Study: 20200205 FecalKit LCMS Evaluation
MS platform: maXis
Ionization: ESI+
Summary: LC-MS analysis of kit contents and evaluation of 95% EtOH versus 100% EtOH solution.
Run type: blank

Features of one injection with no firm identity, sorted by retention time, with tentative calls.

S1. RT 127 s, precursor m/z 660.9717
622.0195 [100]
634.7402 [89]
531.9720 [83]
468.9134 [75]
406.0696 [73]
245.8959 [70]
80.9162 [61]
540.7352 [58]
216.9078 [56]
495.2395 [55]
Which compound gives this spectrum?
Reads as inorganic or metal-containing ion.

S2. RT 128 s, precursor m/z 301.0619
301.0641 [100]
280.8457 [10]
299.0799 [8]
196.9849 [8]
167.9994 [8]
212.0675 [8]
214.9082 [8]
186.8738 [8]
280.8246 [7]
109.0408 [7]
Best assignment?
Reads as inorganic or metal-containing ion.

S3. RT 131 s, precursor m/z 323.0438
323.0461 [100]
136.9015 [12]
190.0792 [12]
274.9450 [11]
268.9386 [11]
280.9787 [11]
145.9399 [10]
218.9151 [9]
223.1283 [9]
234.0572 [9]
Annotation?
Reads as inorganic or metal-containing ion.

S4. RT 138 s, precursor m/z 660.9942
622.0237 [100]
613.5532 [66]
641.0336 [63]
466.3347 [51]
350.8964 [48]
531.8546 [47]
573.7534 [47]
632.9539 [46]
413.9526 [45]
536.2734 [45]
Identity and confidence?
Reads as inorganic or metal-containing ion.

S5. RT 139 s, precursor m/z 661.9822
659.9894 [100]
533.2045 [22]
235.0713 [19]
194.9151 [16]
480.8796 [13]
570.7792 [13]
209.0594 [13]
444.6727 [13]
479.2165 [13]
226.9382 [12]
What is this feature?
Reads as inorganic or metal-containing ion.

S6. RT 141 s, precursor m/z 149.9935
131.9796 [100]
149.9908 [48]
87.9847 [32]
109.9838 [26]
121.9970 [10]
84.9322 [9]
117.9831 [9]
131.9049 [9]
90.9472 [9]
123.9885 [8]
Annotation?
Reads as inorganic or metal-containing ion.

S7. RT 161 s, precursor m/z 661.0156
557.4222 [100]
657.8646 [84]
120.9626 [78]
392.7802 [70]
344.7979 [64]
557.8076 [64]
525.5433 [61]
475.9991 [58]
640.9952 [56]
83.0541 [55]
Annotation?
Reads as inorganic or metal-containing ion.

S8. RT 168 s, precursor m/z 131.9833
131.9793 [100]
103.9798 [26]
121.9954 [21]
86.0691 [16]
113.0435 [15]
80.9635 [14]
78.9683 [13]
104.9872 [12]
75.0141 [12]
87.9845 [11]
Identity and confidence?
Reads as inorganic or metal-containing ion.

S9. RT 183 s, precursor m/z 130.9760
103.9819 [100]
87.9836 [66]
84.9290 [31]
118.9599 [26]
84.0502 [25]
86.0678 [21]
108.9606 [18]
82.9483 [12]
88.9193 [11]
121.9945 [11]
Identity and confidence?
Reads as inorganic or metal-containing ion.

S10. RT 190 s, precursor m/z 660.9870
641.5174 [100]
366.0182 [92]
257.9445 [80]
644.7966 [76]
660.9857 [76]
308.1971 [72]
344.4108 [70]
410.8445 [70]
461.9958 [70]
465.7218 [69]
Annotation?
Reads as inorganic or metal-containing ion.

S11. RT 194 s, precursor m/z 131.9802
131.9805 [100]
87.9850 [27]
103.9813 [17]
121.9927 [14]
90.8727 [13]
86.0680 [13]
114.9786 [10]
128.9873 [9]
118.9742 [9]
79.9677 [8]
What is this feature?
Reads as inorganic or metal-containing ion.

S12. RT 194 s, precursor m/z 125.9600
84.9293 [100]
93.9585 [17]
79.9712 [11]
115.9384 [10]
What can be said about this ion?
Reads as inorganic or metal-containing ion.

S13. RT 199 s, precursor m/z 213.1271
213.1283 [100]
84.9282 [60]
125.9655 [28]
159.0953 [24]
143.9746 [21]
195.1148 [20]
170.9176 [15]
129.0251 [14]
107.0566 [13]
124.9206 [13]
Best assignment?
Mass differences fit H2O to 195.1148, 3 H2O to 159.0953. Formula: undetermined. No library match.

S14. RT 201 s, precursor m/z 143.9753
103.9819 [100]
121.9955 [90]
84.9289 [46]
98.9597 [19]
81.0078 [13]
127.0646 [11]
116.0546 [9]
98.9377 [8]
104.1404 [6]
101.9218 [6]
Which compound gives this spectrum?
Reads as inorganic or metal-containing ion. This scan alone may not settle the call.

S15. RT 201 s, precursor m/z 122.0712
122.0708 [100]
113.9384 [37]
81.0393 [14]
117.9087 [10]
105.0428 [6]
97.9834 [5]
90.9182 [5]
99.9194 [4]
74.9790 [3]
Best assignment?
Reads as inorganic or metal-containing ion. This scan alone may not settle the call.
